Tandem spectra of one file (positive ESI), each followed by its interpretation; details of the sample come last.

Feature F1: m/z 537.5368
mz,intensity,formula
281.2962,25,C18H37N2+
282.2804,100,C18H36NO+
283.2829,19,
299.3089,40,
300.3123,9,
537.5380,13,C34H69N2O2+ precursor
Call: Ion C34H69N2O2+, likely [M+H]+ of C34H68N2O2; structure open. This scan alone may not settle the call. (p = 0.75). It comes off at 511 s.
Candidates for C34H68N2O2 [M+H]+, with the chance of each: N-[2-(hexadecanoylamino)ethyl]hexadecanamide, CCCCCCCCCCCCCCCC(=O)NCCNC(=O)CCCCCCCCCCCCCCC 20%; 2-hexyl-N-[2-(2-hexyldecanoylamino)ethyl]decanamide, CCCCCCCCC(CCCCCC)C(=O)NCCNC(=O)C(CCCCCC)CCCCCCCC 6%; none of these 74%

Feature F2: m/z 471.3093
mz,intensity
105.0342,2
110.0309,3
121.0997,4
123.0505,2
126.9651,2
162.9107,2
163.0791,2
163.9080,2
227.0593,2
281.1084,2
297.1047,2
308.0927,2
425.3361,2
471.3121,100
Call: Best ion formula, uncertain: C27H44NaO5+. Another ion of the same compound would help confirm this. It comes off at 512 s.

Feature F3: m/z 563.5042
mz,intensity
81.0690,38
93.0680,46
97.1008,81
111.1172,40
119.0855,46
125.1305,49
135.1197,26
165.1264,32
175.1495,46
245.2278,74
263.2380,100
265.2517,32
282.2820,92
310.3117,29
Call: Best ion formula, uncertain: C36H67O4+. Some main peaks are unassigned, so the spectrum may be mixed. It comes off at 512 s.

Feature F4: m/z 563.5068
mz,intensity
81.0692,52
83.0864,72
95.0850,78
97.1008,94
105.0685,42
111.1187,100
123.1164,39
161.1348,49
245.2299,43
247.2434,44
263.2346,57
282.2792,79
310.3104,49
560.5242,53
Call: Best ion formula, uncertain: C36H67O4+. Some main peaks are unassigned, so the spectrum may be mixed. It comes off at 513 s.

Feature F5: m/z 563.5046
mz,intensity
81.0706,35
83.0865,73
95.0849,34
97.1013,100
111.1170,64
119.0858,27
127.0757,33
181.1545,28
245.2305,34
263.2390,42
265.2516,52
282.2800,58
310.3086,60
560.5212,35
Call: Best ion formula, uncertain: C36H67O4+. It comes off at 514 s.

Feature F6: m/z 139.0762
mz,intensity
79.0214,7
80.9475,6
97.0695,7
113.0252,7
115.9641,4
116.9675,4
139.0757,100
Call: Ion C8H11O2+, likely [M+H]+ of C8H10O2; structure open. It comes off at 517 s.

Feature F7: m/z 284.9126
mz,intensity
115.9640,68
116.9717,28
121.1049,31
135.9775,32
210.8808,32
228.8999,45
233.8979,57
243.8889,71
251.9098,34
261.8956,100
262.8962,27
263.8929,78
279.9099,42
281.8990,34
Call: Reads as inorganic or metal-containing ion. (p = 0.65). It comes off at 518 s.

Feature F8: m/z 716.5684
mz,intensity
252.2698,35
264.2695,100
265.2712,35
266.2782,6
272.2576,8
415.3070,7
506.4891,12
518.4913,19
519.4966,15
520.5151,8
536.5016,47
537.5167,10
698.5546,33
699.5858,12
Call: Ion formula C40H78NO9+; adduct and structure open. This scan alone may not settle the call. It comes off at 519 s.

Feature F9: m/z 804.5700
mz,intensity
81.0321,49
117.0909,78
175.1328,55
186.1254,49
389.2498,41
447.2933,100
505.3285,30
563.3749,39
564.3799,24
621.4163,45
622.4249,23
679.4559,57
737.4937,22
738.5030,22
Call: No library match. No formula scored well. It comes off at 519 s.

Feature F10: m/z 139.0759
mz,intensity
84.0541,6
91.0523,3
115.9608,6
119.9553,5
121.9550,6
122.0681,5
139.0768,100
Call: Ion C8H11O2+, likely [M+H]+ of C8H10O2; structure open. It comes off at 523 s.

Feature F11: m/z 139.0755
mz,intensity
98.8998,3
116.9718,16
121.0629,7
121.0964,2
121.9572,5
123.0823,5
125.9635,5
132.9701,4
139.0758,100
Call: Ion formula C8H11O2+; adduct and structure open. This scan alone may not settle the call. It comes off at 523 s.

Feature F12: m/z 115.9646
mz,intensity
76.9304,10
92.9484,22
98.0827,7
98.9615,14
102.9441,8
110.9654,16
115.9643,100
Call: Reads as inorganic or metal-containing ion. (p = 0.80). It comes off at 524 s.

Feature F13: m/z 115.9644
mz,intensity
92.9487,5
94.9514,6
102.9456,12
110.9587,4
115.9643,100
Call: Reads as inorganic or metal-containing ion. (p = 0.65). It comes off at 525 s.

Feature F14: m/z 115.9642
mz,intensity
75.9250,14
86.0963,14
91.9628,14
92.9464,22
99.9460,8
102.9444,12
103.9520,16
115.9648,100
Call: Reads as inorganic or metal-containing ion. (p = 0.65). It comes off at 526 s.

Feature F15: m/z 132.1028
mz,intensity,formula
86.0965,100,C5H12N+ (loss of CH2O2)
88.0042,28,
92.9488,4,
97.0110,11,
98.9975,6,
108.1425,7,
115.9653,10,
116.9736,5,
117.9564,7,
120.0273,7,
121.9633,5,
127.9552,5,
129.0359,6,
132.1005,44,
Call: [M+H]+ of C6H13NO2; a weak lead is Leucine, CC(C)CC(N)C(=O)O or something close to it. (p = 0.66). It comes off at 526 s.
Candidates for C6H13NO2 [M+H]+, with the chance of each: Leucine, CC(C)CC(N)C(=O)O 66%; Isoleucine, CCC(C)C(N)C(=O)O 6%; none of these 28%

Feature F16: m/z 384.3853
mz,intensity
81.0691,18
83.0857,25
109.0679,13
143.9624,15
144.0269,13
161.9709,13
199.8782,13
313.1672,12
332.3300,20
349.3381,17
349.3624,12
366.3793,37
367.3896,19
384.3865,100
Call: Best ion formula, uncertain: C24H50NO2+. It comes off at 527 s.

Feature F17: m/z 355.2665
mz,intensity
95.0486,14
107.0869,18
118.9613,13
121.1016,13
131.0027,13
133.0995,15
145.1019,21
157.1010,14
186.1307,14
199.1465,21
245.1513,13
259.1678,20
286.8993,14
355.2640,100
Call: Best ion formula, uncertain: C24H35O2+. This scan alone may not settle the call. It comes off at 527 s.

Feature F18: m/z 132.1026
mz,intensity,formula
86.0960,100,C5H12N+ (loss of CH2O2)
97.0112,6,
98.0063,6,
101.0095,9,
106.0149,12,
115.9617,20,
116.9719,9,
117.9590,4,
117.9778,4,
132.1054,18,
Call: [M+H]+ of C6H13NO2; a weak lead is Leucine, CC(C)CC(N)C(=O)O or something close to it. (p = 0.52). It comes off at 527 s.
Candidates for C6H13NO2 [M+H]+, with the chance of each: Leucine, CC(C)CC(N)C(=O)O 52%; Isoleucine, CCC(C)C(N)C(=O)O 7%; none of these 41%

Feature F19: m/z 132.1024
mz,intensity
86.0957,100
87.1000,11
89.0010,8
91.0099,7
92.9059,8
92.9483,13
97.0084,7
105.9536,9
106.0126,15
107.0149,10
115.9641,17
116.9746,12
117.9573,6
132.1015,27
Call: Ion formula C6H14NO2+; adduct and structure open. This scan alone may not settle the call. It comes off at 528 s.

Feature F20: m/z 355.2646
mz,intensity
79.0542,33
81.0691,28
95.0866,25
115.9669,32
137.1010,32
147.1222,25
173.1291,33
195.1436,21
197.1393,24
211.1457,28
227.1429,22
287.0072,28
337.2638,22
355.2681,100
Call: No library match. No formula scored well. Fragments with one fitting formula: 95.0866 C7H11+, 79.0542 C6H7+. It comes off at 528 s.

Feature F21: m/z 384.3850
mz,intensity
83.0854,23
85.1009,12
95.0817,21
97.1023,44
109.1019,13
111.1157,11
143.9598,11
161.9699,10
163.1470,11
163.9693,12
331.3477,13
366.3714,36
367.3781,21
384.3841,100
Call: Ion formula C24H50NO2+; adduct and structure open. It comes off at 528 s.

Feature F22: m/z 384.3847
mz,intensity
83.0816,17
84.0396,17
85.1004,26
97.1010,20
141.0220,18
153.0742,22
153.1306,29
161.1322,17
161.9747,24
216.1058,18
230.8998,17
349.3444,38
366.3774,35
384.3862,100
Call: Best ion formula, uncertain: C24H50NO2+. Some main peaks are unassigned, so the spectrum may be mixed. It comes off at 529 s.

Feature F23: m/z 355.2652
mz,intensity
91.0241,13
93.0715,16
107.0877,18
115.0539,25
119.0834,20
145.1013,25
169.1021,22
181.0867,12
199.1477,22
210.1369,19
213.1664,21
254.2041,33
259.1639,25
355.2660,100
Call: Best ion formula, uncertain: C24H35O2+. It comes off at 530 s.

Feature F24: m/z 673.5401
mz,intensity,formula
87.0417,4,
95.0845,6,
147.1233,5,
185.1336,4,C14H17+
209.1350,7,
213.1689,6,
240.1841,4,
245.1552,5,C16H21O2+
337.2551,6,C24H33O+
338.2591,5,
355.2653,100,C24H35O2+
356.2679,17,
357.2745,10,
373.2808,14,
Call: [M+H]+ of C42H72O6; a weak lead is CCCCCCCCC=CCCCCCCCC(=O)OC1CCC2(C)C(C1)CC(O)C1C2CC(O)C2(C)C(C(C)CCC(=O)O)CCC12 or something close to it. This scan alone may not settle the call. (p = 0.69). It comes off at 530 s.
Candidates for C42H72O6 [M+H]+, with the chance of each: CCCCCCCCC=CCCCCCCCC(=O)OC1CCC2(C)C(C1)CC(O)C1C2CC(O)C2(C)C(C(C)CCC(=O)O)CCC12 19%; none of these 81%

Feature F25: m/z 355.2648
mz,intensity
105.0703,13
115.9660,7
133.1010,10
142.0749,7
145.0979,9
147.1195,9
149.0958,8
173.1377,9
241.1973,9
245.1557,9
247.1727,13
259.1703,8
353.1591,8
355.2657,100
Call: Best ion formula, uncertain: C24H35O2+. Possibly formed in the source. It comes off at 530 s.

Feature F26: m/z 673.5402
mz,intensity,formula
117.0921,5,C6H13O2+
119.0853,5,C9H11+
145.1019,5,C11H13+
147.1172,6,C11H15+
159.1149,4,
185.1307,4,
213.1638,8,C16H21+
227.1822,4,
239.1785,5,
254.2059,6,
337.2527,8,C24H33O+
355.2653,100,C24H35O2+
356.2693,16,
373.2744,24,C24H37O3+
Call: Likely CCCCCCCCC=CCCCCCCCC(=O)OC1CCC2(C)C(C1)CC(O)C1C2CC(O)C2(C)C(C(C)CCC(=O)O)CCC12 or a close isomer (C42H72O6, [M+H]+). Class: Steroids and steroid derivatives. (p = 0.88). It comes off at 531 s.
Candidates for C42H72O6 [M+H]+, with the chance of each: CCCCCCCCC=CCCCCCCCC(=O)OC1CCC2(C)C(C1)CC(O)C1C2CC(O)C2(C)C(C(C)CCC(=O)O)CCC12 11%; none of these 89%

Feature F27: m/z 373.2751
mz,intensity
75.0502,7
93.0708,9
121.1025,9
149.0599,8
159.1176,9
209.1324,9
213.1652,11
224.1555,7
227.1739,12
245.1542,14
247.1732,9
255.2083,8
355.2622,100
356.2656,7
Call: Ion formula C24H37O3+; adduct and structure open. Possibly formed in the source. It comes off at 531 s.

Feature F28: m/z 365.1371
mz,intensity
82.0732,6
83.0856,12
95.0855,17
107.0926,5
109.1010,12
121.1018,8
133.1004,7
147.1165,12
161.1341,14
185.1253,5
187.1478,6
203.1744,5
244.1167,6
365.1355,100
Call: Best ion formula, uncertain: C20H22NaO5+. It comes off at 532 s.

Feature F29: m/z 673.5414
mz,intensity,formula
107.0868,6,C8H11+
145.1017,9,C11H13+
157.1037,6,
185.1338,6,C14H17+
187.1496,6,C14H19+
199.1484,6,C15H19+
213.1673,8,
227.1448,5,C16H19O+
239.1813,7,C18H23+
245.1551,6,C16H21O2+
355.2642,100,C24H35O2+
356.2711,21,C24H36O2+•
373.2793,22,
374.2814,6,
Call: Likely CCCCCCCCC=CCCCCCCCC(=O)OC1CCC2(C)C(C1)CC(O)C1C2CC(O)C2(C)C(C(C)CCC(=O)O)CCC12 or a close isomer (C42H72O6, [M+H]+). Class: Steroids and steroid derivatives. (p = 0.87). It comes off at 532 s.
Candidates for C42H72O6 [M+H]+, with the chance of each: CCCCCCCCC=CCCCCCCCC(=O)OC1CCC2(C)C(C1)CC(O)C1C2CC(O)C2(C)C(C(C)CCC(=O)O)CCC12 11%; none of these 89%

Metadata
Organism or sample type: Homo sapiens
MS platform: maXis
Extract: ethanol extraction
Material: stool
Recent antibiotic use: <1 month
Clinical group: rotavirus vaccine responder
Project: CMI - UVA Fecal Metabolomics 10.11.2018
Tags: CMI, GNPS, Fecal, Metabolomics
